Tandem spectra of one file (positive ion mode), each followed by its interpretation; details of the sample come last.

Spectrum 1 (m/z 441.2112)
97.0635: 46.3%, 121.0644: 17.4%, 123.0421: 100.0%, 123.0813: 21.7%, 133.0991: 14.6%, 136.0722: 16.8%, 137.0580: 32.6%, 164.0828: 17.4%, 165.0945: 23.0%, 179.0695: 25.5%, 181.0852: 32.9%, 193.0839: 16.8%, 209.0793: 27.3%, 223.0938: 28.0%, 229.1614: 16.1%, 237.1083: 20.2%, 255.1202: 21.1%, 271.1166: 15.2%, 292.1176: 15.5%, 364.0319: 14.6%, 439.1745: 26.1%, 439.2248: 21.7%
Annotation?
Small ions: 123.0813 C8H11O+. Observed at 8.9 min.

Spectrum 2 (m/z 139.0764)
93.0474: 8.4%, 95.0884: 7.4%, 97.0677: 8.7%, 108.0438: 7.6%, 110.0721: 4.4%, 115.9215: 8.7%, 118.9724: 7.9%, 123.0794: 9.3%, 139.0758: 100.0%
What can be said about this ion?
Tentative composition C8H11O2+. This scan alone may not settle the call. Observed at 8.9 min.

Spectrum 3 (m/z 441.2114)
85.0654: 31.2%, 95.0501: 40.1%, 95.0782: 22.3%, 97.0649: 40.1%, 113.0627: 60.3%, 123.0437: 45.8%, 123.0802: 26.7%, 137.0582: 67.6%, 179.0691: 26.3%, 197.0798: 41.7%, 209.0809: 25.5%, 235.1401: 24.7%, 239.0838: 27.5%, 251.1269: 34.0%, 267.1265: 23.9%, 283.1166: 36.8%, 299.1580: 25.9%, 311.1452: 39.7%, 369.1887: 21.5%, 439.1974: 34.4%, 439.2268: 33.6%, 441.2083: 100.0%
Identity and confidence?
Small ions: 95.0501 C6H7O+, 85.0654 C5H9O+. Observed at 8.9 min.

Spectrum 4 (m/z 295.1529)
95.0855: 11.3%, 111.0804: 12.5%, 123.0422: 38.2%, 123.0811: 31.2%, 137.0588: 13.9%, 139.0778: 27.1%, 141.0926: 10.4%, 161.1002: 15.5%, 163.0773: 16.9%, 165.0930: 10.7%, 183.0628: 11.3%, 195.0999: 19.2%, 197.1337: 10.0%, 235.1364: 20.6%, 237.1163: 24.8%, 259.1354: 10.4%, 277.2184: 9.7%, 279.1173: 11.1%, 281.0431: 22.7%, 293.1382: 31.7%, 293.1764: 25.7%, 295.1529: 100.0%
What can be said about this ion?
Small ions: 123.0811 C8H11O+, 95.0855 C7H11+. Observed at 9.0 min.

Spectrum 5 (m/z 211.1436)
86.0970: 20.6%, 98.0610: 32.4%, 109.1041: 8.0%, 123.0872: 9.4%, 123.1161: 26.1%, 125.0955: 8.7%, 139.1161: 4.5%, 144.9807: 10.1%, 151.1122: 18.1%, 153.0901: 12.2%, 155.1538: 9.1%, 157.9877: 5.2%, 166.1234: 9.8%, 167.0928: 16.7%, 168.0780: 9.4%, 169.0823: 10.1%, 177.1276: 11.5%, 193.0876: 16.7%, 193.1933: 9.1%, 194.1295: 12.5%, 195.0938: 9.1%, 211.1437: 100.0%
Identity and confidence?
Tentative composition C11H19N2O2+. This scan alone may not settle the call. Observed at 8.9 min.

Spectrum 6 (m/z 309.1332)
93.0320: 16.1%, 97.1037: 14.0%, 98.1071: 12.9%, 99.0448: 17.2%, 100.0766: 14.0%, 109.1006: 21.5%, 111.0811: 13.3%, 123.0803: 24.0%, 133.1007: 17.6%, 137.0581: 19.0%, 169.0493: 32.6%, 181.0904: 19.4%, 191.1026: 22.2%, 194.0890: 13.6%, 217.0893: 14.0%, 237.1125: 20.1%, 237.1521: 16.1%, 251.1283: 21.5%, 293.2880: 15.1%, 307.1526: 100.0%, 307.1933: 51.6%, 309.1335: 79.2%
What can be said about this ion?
Tentative composition C16H21O6+. The call may need more than this one scan. Much of the strong signal is not assigned to this ion. Observed at 9.0 min.

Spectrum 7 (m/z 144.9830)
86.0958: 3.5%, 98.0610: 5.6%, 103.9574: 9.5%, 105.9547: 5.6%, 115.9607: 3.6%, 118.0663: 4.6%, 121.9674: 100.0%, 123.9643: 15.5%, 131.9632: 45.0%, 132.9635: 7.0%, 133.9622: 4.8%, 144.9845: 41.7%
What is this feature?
Reads as inorganic or metal-containing ion. Confidence 0.80. Observed at 8.8 min.

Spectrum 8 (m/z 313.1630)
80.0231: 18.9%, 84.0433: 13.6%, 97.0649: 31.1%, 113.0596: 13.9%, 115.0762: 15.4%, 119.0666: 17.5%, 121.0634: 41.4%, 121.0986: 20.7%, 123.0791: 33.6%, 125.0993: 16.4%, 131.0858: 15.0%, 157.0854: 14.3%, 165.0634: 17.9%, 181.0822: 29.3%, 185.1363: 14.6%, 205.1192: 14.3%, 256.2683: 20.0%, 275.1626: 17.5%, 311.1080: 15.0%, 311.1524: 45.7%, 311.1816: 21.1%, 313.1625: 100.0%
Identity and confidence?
Small ions: 131.0858 C10H11+, 115.0762 C6H11O2+. Observed at 8.9 min.

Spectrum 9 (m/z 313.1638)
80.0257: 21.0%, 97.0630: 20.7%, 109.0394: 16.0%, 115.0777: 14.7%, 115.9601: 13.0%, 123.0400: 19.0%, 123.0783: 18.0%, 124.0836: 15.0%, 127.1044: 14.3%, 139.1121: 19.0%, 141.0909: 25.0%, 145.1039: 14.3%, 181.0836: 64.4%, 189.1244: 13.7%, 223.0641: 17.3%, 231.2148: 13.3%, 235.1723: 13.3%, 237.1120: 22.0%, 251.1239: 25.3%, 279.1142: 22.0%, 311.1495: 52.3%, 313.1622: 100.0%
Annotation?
Small ions: 109.0394 C5H5N2O+. Observed at 9.0 min.

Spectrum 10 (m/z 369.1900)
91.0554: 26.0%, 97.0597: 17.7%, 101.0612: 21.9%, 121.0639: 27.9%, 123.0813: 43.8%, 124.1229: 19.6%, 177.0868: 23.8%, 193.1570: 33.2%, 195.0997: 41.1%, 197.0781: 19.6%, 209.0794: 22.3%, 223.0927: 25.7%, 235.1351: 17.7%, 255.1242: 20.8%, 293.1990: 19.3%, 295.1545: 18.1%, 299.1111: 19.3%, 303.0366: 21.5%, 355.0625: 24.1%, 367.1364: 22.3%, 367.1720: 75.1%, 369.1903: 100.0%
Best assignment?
Tentative composition C19H29O7+. The call may need more than this one scan. Observed at 9.0 min.

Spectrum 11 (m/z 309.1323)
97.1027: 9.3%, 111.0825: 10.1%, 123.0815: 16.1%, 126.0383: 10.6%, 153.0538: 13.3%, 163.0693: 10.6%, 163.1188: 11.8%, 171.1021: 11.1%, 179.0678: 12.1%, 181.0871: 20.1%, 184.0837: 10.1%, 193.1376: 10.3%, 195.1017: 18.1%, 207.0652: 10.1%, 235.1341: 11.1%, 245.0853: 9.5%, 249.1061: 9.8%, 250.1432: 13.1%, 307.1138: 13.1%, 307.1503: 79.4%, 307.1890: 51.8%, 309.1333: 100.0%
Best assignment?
Tentative composition C16H21O6+. The call may need more than this one scan. Observed at 9.0 min.

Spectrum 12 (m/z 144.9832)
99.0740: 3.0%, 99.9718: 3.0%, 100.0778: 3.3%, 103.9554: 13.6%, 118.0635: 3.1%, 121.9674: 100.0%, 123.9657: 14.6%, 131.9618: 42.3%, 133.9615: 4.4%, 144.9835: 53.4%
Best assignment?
Reads as inorganic or metal-containing ion. Confidence 0.80. Observed at 8.9 min.

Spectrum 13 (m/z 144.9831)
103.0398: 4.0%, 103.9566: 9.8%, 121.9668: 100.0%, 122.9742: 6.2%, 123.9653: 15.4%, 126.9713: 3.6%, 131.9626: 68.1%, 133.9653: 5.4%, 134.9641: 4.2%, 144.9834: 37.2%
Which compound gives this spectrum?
Reads as inorganic or metal-containing ion. Confidence 0.80. Observed at 8.9 min.

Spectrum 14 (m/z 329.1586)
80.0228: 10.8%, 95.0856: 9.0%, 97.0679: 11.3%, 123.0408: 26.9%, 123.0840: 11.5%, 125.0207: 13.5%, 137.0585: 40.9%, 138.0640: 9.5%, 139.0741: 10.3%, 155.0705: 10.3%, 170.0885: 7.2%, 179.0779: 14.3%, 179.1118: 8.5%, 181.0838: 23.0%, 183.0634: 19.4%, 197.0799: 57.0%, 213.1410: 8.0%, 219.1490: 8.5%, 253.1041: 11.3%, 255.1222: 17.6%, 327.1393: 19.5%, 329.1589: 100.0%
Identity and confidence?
Tentative composition C14H26NaO7+. Another ion of the same compound would help confirm this. Observed at 8.9 min.

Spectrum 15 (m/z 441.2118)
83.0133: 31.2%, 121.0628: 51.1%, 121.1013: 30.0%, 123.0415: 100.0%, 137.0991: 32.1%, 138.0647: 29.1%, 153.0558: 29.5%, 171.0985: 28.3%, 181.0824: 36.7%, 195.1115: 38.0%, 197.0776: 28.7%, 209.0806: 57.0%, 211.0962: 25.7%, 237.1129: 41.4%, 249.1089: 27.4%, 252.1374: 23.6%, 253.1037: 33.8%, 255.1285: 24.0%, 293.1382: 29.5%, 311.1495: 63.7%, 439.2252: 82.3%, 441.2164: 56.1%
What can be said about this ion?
Small ions: 153.0558 C8H9O3+, 121.1013 C9H13+, 83.0133 C4H3O2+. Observed at 9.0 min.

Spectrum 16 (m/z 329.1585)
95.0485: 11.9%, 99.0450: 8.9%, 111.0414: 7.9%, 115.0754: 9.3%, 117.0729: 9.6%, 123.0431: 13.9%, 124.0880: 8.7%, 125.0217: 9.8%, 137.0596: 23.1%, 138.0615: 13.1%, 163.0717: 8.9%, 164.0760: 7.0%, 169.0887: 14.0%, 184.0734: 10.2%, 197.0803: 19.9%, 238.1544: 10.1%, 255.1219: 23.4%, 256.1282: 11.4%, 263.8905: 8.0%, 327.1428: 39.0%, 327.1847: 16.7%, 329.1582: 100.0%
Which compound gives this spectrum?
Tentative composition C14H26NaO7+. Another ion of the same compound would help confirm this. Observed at 9.0 min.

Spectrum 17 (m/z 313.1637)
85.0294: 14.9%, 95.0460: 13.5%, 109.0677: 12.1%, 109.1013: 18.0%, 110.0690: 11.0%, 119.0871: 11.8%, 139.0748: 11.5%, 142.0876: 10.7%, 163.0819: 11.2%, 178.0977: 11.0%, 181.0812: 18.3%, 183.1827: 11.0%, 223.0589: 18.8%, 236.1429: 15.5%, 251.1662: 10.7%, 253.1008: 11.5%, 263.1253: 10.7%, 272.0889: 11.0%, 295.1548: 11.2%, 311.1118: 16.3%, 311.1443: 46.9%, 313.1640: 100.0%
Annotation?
Tentative composition C14H26NaO6+. The call may need more than this one scan. Observed at 9.0 min.

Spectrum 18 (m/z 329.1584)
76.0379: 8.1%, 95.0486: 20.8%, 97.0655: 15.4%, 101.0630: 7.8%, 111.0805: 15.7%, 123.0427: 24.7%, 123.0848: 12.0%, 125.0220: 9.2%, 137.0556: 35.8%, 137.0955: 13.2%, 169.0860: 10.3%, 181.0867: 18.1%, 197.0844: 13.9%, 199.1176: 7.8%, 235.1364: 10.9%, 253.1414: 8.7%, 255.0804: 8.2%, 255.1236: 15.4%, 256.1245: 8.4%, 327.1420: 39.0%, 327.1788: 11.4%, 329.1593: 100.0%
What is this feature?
Tentative composition C14H26NaO7+. Another ion of the same compound would help confirm this. Observed at 9.0 min.

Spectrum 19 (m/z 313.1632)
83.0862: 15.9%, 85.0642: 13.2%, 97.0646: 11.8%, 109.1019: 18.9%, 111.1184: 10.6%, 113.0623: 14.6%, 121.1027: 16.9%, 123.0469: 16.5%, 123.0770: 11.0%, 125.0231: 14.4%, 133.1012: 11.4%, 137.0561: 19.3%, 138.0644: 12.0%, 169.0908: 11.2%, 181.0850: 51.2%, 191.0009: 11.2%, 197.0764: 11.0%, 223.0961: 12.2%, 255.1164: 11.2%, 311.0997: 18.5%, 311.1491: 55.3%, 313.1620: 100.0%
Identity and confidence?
Tentative composition C14H26NaO6+. The call may need more than this one scan. Observed at 8.9 min.

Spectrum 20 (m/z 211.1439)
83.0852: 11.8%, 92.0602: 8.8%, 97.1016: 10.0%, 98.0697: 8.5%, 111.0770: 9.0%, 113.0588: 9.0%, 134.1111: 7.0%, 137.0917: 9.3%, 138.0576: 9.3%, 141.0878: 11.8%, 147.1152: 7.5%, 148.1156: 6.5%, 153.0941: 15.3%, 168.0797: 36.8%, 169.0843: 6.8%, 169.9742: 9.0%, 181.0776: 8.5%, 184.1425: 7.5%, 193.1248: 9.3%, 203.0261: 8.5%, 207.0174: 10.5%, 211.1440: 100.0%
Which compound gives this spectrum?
Tentative composition C11H19N2O2+. This scan alone may not settle the call. Observed at 8.8 min.

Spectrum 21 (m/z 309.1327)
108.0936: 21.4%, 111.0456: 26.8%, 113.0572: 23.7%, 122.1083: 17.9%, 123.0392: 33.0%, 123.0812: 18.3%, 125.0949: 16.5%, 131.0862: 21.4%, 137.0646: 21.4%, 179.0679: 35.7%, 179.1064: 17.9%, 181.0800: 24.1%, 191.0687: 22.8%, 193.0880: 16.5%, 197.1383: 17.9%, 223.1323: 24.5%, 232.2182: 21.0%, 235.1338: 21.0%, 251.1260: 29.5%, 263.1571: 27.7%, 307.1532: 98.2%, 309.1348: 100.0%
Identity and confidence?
Tentative composition C16H21O6+. The call may need more than this one scan. Much of the strong signal is not assigned to this ion. Observed at 9.0 min.

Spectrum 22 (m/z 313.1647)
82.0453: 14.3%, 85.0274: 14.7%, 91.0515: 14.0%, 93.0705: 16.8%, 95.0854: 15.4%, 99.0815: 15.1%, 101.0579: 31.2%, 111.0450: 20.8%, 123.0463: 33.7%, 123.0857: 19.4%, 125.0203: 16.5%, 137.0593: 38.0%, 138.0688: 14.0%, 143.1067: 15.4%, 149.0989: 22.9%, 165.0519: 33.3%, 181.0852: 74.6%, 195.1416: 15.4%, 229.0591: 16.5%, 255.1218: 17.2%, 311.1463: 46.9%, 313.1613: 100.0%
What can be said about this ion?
Small ions: 111.0450 C6H7O2+, 99.0815 C6H11O+, 95.0854 C7H11+, 93.0705 C7H9+. Observed at 8.9 min.

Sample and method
Sample origin: Eggerthella lenta
Mass spectrometer: maXis
Preparation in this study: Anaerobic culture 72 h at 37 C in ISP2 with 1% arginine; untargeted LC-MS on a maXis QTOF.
Sample metadata: setting: anaerobic, 37 C; time: 72 h; strain: AB12n2; medium: ISP2 with 1% arginine; method: maXis
Project: UCSF E lenta cultures of 30 isolates
Accession: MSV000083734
